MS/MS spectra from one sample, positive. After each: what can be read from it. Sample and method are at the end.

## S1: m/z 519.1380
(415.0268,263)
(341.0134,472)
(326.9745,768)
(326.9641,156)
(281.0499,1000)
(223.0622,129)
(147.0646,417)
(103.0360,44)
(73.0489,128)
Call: Reads as siloxane background ion. Eluted at 48 s.

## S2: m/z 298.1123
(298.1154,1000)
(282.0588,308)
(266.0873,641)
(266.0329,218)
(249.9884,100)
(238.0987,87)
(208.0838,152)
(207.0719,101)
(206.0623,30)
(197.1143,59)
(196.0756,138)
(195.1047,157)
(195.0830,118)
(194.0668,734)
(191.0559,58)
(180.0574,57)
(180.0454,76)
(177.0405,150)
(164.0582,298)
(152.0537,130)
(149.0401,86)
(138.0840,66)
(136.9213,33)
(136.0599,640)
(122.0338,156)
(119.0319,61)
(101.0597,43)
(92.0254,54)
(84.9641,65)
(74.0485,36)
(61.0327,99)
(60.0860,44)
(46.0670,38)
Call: Neutral losses: CH4O to 266.0873, C6H10O4 to 152.0537, C6H10O5 to 136.0599. Eluted at 127 s.

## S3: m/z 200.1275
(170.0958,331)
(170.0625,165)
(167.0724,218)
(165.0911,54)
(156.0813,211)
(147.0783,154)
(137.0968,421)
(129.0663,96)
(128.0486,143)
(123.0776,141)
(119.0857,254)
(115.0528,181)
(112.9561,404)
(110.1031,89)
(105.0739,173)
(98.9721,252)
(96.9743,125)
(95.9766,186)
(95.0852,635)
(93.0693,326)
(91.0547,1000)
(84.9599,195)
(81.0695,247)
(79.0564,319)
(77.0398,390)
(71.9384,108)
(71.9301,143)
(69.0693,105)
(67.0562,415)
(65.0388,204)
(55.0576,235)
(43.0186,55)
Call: Ion formula probably C10H18NO3+. Eluted at 143 s.

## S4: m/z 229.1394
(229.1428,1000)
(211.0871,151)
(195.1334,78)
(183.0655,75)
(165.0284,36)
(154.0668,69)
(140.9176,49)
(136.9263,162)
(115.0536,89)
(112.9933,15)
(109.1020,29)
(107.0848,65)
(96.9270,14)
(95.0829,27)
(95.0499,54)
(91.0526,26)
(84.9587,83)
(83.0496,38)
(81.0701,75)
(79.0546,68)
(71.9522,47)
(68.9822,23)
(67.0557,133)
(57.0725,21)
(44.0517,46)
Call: Ion formula probably C10H22NaO4+. Another ion of the same compound would help confirm this. Eluted at 208 s.

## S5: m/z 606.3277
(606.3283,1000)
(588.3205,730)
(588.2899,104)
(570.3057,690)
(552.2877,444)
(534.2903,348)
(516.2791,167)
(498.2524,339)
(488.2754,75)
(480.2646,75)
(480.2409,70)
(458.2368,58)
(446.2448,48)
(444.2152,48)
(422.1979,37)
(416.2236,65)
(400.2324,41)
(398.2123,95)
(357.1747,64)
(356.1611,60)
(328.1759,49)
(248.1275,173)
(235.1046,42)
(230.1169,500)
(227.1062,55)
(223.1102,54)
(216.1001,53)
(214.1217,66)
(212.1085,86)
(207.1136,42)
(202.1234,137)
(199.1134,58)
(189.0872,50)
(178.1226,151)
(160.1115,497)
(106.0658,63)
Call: Neutral losses: H2O to 588.3205, 2 H2O to 570.3057. Eluted at 208 s.

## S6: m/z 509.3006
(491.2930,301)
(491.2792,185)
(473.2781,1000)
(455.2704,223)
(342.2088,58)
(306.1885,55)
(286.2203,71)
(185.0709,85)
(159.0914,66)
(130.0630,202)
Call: Formula candidates: C27H45N2O5S+ (89% of fragment height). Neutral losses: 2 H2O to 473.2781, 3 H2O to 455.2704. Eluted at 227 s.

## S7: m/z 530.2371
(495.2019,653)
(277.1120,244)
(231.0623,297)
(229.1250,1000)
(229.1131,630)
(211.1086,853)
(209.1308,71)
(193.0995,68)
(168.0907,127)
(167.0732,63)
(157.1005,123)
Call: The ion is C28H36NO9+. This scan alone may not settle the call. Eluted at 239 s.

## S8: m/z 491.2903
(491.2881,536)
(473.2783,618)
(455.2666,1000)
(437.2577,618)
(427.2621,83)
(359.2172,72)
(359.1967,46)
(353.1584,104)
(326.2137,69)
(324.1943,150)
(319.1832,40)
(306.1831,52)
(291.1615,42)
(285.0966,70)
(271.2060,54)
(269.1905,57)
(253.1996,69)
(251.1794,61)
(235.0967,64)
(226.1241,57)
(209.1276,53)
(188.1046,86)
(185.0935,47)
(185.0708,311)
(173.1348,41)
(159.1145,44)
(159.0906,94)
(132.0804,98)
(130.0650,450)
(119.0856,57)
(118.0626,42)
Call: Ion C30H39N2O4+, likely [M+H]+ of C30H38N2O4; structure open. Eluted at 247 s.
Peaks:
  119.0856 = C9H11+
  130.0650 = C9H8N+
  132.0804 = C9H10N+
  159.0906 = C10H11N2+
  185.0708 = C11H9N2O+
  185.0935 = C8H13N2O3+
  209.1276 = C11H17N2O2+
  226.1241 = C15H16NO+
  235.0967 = C13H15O4+
  251.1794 = C19H23+
  269.1905 = C19H25O+
  271.2060 = C19H27O+
  306.1831 = C21H24NO+
  319.1832 = C21H23N2O+
  324.1943 = C21H26NO2+
  326.2137 = C21H28NO2+
  437.2577 = C30H33N2O+ (3 H2O lost)
  455.2666 = C30H35N2O2+ (2 H2O lost)
  473.2783 = C30H37N2O3+ (H2O lost)
  491.2881 = precursor

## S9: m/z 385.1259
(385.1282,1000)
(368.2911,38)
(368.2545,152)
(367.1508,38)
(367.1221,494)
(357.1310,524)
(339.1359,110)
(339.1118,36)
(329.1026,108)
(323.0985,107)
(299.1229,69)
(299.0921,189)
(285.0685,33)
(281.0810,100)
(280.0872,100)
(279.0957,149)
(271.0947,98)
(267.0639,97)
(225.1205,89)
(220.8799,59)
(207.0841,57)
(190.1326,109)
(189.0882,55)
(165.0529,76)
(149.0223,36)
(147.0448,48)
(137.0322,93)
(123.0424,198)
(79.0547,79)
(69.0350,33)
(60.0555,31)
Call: The ion is C21H21O7+. This scan alone may not settle the call. Eluted at 249 s.

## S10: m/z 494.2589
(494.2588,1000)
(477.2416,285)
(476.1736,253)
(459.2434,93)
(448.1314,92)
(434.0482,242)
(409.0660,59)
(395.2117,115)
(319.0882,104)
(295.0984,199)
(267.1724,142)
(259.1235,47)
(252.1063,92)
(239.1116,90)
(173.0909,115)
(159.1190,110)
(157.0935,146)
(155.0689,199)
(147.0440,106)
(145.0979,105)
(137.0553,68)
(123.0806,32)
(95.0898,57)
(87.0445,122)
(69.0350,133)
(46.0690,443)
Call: By mass alone: 87.0445 C4H7O2+, 69.0350 C4H5O+. Eluted at 256 s.

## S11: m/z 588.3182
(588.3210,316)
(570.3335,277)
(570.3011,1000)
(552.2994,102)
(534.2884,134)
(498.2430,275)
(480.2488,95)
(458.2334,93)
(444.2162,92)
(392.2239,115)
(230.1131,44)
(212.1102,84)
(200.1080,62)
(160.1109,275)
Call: Formula candidates: C32H46NO9+ (85% of fragment height). Neutral losses: 2 H2O to 552.2994, 3 H2O to 534.2884. Eluted at 260 s.

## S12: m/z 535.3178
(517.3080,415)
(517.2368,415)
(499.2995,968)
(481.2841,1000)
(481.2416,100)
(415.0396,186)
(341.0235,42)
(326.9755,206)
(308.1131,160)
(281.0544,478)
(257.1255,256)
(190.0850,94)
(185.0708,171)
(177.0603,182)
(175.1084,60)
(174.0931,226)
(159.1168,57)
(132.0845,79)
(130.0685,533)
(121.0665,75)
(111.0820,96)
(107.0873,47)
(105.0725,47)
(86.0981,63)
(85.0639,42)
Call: Ion formula probably C32H43N2O5+. Eluted at 264 s.
Peaks:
  85.0639 = C5H9O+
  111.0820 = C7H11O+
  159.1168 = C12H15+
  175.1084 = C7H15N2O3+
  185.0708 = C11H9N2O+
  190.0850 = C11H12NO2+
  281.0544 = C15H9N2O4+
  481.2841 = C32H37N2O2+ (3 H2O lost)
  499.2995 = C32H39N2O3+ (2 H2O lost)
  517.3080 = C32H41N2O4+ (H2O lost)

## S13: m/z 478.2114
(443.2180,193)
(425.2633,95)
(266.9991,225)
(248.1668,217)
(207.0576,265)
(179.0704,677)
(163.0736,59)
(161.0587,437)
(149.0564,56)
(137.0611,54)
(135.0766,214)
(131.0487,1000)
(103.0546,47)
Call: Ion formula probably C24H32NO9+. This scan alone may not settle the call. Eluted at 265 s.
Peaks:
  103.0546 = C8H7+
  131.0487 = C9H7O+
  137.0611 = C8H9O2+
  161.0587 = C10H9O2+
  163.0736 = C10H11O2+
  179.0704 = C10H11O3+
  248.1668 = C15H22NO2+

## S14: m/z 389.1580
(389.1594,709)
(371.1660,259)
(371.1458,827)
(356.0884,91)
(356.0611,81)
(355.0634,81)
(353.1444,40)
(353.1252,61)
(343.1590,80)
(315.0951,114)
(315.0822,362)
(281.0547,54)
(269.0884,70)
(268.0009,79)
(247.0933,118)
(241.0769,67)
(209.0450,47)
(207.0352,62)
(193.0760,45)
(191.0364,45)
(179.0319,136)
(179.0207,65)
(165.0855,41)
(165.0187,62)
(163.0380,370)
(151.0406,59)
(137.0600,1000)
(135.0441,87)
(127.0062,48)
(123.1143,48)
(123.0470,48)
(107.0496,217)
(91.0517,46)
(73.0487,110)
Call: Formula candidates: C16H25N2O9+ (76% of fragment height). Neutral losses: H2O to 371.1458. Eluted at 273 s.

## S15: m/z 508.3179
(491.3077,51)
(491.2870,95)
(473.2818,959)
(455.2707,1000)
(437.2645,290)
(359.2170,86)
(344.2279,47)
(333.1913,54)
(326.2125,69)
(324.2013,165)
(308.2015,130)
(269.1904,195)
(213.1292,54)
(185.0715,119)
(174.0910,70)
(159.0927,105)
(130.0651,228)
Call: Ion formula probably C30H42N3O4+. Another ion of the same compound would help confirm this. Eluted at 282 s.
Peaks:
  130.0651 = C9H8N+
  159.0927 = C10H11N2+
  174.0910 = C11H12NO+
  185.0715 = C11H9N2O+
  213.1292 = C15H17O+
  269.1904 = C19H25O+
  308.2015 = C21H26NO+
  326.2125 = C21H28NO2+
  437.2645 = C28H37O4+ (C2H5N3 lost)
  455.2707 = C30H35N2O2+ (2 H2O + NH3 lost)
  473.2818 = C30H37N2O3+ (H2O + NH3 lost)
  491.2870 = C30H39N2O4+ (NH3 lost)

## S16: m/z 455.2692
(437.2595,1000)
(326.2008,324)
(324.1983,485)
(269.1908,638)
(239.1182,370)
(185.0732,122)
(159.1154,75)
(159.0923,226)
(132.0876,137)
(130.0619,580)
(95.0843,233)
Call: Formula candidates: C22H39N4O4S+ (100% of fragment height). Neutral losses: H2O to 437.2595. Eluted at 283 s.

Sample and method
Source given for the study: unidentified soil organisms
Instrument: TripleTOF 5600
Study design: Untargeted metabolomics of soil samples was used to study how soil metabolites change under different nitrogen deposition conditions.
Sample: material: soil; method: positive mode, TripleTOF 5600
Dataset: Nitrogen deposition soil samples
